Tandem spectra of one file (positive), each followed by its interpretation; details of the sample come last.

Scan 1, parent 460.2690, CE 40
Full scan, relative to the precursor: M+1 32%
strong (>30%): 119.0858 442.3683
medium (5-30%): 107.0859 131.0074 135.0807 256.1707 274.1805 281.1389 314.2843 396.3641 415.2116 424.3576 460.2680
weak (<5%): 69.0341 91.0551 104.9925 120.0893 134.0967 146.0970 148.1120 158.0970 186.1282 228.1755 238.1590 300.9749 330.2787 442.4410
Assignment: Precursor loses C2H7N to 415.2116. By mass alone: 135.0807 C9H11O+, 119.0858 C9H11+, 107.0859 C8H11+. Formula: undetermined. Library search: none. Eluted at 402 s.

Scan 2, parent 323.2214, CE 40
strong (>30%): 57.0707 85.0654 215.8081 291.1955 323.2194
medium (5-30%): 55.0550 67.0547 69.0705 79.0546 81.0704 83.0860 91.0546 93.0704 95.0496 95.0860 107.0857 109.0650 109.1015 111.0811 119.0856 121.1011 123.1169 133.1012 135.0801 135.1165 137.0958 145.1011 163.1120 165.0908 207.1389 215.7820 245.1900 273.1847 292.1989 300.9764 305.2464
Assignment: A weak lead: FA 18:4;O2 methyl ester, C19H30O4, [M+H]+. The spectrum may be mixed. Eluted at 401 s.
Assigned peaks: 55.0550 C4H7+; 57.0707 C4H9+; 67.0547 C5H7+; 69.0705 C5H9+; 79.0546 C6H7+; 81.0704 C6H9+; 83.0860 C6H11+; 85.0654 C5H9O+; 91.0546 C7H7+; 93.0704 C7H9+; 95.0496 C6H7O+; 95.0860 C7H11+; 107.0857 C8H11+; 109.0650 C7H9O+; 109.1015 C8H13+; 111.0811 C7H11O+; 119.0856 C9H11+; 121.1011 C9H13+; 123.1169 C9H15+; 133.1012 C10H13+; 135.0801 C9H11O+; 135.1165 C10H15+; 137.0958 C9H13O+; 145.1011 C11H13+; 163.1120 C11H15O+; 165.0908 C10H13O2+; 207.1389 C13H19O2+; 245.1900 C17H25O+ loss of C2H6O3; 273.1847 C18H25O2+ loss of CH6O2; 291.1955 C18H27O3+ loss of CH4O; 323.2194 C19H31O4+ precursor

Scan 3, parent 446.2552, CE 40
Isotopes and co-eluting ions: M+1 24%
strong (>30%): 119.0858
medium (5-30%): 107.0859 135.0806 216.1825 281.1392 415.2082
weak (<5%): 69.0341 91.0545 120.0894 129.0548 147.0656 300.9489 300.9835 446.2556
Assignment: Ion C25H36NO6+, likely [M+NH4]+ of C25H32O6; structure open. Eluted at 404 s.
Assigned peaks: 69.0341 C4H5O+; 107.0859 C8H11+; 119.0858 C9H11+; 135.0806 C9H11O+; 281.1392 C15H21O5+; 446.2556 C25H36NO6+ precursor
Possible structures for C25H32O6 [M+NH4]+ (probability): Cc1ccc(C2OC(C(O)CO)C3OC(c4ccc(C)c(C)c4)OC(C)C3O2)cc1C: 0.13; Cc1ccc(C2OC3COC(c4ccc(C(C)C)cc4)OC3C(C(O)CO)O2)cc1C: 0.09; Cc1ccc(C2OCC3OC(c4ccc(C(C)C)cc4)OC(C(O)CO)C3O2)cc1C: 0.05; not listed: 0.73

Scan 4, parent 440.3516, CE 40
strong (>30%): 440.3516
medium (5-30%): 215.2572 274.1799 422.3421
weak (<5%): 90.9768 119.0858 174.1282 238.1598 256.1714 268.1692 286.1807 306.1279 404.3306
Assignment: Best ion formula, uncertain: C29H46NO2+. The spectrum may be mixed. Eluted at 405 s.
Assigned peaks: 119.0858 C9H11+; 174.1282 C12H16N+; 238.1598 C17H20N+; 256.1714 C17H22NO+; 274.1799 C17H24NO2+; 286.1807 C18H24NO2+; 404.3306 C29H42N+ loss of 2 H2O; 422.3421 C29H44NO+ loss of H2O; 440.3516 C29H46NO2+ precursor
Possible structures for C29H45NO2 [M+H]+ (probability): C=C1CC(CC#N)C(O)CC1=CC=C1CCCC2(C)C1CCC2C(C)CCCC(C)(C)O: 0.07; C#CCNC(=O)C=CCCC(C)C1CCC2C3CCC4CC(O)CCC4(C)C3CCC12C: 0.06; C=C(CCC(C)C1CCC2(N)C3=C(C(=O)CC12C)C1(C)CCC(=O)C(C)C1CC3)C(C)C: 0.03; not listed: 0.84

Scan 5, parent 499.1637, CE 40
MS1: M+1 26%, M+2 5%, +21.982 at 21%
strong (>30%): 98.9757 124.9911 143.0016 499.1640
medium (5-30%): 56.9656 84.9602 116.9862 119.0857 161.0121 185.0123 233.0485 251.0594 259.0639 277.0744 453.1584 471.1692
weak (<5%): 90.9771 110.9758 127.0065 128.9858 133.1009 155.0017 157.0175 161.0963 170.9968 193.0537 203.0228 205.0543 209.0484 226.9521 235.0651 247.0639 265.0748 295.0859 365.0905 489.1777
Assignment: Precursor loses CO to 471.1692, CH2O2 to 453.1584. By mass alone: 119.0857 C9H11+. Formula: undetermined. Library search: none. Eluted at 402 s.

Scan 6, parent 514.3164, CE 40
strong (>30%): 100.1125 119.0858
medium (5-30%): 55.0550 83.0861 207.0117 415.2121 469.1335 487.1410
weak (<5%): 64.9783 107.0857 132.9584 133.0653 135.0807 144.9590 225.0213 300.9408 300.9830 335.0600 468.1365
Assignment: Best ion formula, uncertain: C30H44NO6+. Eluted at 401 s.
Assigned peaks: 55.0550 C4H7+; 83.0861 C6H11+; 100.1125 C6H14N+; 119.0858 C9H11+; 135.0807 C9H11O+; 415.2121 C24H31O6+ loss of C6H13N

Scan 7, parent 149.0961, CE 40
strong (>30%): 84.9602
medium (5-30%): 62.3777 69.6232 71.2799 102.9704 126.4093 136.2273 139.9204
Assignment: Best ion formula, uncertain: C10H13O+. Some main peaks are unassigned, so the spectrum may be mixed. The spectrum may be mixed. Eluted at 403 s.

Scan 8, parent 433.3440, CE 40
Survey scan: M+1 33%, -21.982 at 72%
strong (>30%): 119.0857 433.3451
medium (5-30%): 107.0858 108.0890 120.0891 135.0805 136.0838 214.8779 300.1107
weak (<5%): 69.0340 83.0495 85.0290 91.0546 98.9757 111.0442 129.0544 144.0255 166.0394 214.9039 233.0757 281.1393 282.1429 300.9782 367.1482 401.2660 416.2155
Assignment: Best ion formula, uncertain: C29H46NaO+. Another ion of the same compound would help confirm this. Eluted at 401 s.
Assigned peaks: 69.0340 C4H5O+; 107.0858 C8H11+; 119.0857 C9H11+; 135.0805 C9H11O+; 433.3451 C29H46NaO+ precursor

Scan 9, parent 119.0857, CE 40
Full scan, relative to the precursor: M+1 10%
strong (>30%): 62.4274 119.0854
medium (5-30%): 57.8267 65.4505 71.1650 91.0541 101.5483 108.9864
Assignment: Composition C9H11+; not identified further. A better scan would help confirm this. Some main peaks are unassigned, so the spectrum may be mixed. Eluted at 402 s.

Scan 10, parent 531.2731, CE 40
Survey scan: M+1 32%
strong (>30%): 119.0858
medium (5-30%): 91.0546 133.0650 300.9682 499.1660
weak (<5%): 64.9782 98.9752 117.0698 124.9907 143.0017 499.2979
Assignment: By mass alone: 119.0858 C9H11+, 91.0546 C7H7+. Formula candidates: C25H43N2O8S+ 0.27. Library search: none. Eluted at 404 s.

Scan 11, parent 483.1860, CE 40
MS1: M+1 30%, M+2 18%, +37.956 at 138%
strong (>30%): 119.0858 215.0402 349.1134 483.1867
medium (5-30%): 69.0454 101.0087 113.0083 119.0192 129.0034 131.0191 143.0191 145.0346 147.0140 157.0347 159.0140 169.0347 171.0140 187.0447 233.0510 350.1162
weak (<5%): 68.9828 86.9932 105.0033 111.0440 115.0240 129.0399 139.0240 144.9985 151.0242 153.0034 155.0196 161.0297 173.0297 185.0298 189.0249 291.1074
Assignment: By mass alone: 119.0858 C9H11+, 69.0454 C3H5N2+. Formula: undetermined. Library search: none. Eluted at 403 s.

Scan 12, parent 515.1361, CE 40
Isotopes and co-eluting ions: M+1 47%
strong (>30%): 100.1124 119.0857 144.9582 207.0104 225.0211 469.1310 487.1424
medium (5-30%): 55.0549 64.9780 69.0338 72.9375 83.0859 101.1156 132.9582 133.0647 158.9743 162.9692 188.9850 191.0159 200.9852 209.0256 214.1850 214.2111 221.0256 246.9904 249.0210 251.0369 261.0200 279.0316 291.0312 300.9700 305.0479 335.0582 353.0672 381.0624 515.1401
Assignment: Precursor loses CO to 487.1424, CH2O2 to 469.1310. By mass alone: 119.0857 C9H11+, 100.1124 C6H14N+, 83.0859 C6H11+, 69.0338 C4H5O+, 55.0549 C4H7+. Formula: undetermined. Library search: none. Eluted at 404 s.

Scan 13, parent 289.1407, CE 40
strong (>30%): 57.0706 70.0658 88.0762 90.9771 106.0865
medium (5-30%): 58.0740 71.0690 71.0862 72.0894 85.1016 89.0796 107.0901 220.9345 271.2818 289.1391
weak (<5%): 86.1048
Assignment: By mass alone: 106.0865 C4H12NO2+, 88.0762 C4H10NO+, 85.1016 C6H13+, 71.0862 C5H11+, 70.0658 C4H8N+, 57.0706 C4H9+. Commonly read as 70.0658 (proline immonium), though other structures fit. Formula: undetermined. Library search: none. The spectrum may be mixed. Eluted at 404 s.

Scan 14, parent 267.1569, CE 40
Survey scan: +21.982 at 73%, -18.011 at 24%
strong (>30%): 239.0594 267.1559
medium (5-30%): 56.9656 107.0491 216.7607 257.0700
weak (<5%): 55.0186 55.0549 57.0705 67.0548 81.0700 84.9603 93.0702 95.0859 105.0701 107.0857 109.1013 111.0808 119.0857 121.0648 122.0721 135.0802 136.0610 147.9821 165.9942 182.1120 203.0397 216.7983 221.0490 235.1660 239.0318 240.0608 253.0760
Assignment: By mass alone: 95.0859 C7H11+, 81.0700 C6H9+, 67.0548 C5H7+, 57.0705 C4H9+, 55.0186 C3H3O+. Formula: undetermined. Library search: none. Eluted at 403 s.

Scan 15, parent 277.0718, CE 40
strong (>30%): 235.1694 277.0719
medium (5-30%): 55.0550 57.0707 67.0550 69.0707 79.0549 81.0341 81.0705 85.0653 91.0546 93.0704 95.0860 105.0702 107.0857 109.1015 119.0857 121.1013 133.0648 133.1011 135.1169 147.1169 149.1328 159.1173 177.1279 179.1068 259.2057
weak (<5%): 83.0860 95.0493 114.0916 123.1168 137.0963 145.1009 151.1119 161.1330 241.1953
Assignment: Best ion formula, uncertain: C14H13O6+. The call may need more than this one scan. The spectrum may be mixed. Eluted at 401 s.

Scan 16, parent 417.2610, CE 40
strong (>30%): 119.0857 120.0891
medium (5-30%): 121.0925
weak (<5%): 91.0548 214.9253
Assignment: By mass alone: 119.0857 C9H11+. Formula: undetermined. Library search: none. The spectrum may be mixed. Eluted at 401 s.

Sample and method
Organism: Triticum aestivum
Instrument: Thermo Q Exactive HF-X Orbitrap
This injection: extract: 80% methanol; strain: Zhengmai 7698; material: grain; method: positive polarity, C18; sample source: wheat grains; cultivar: ZM7698
Dataset: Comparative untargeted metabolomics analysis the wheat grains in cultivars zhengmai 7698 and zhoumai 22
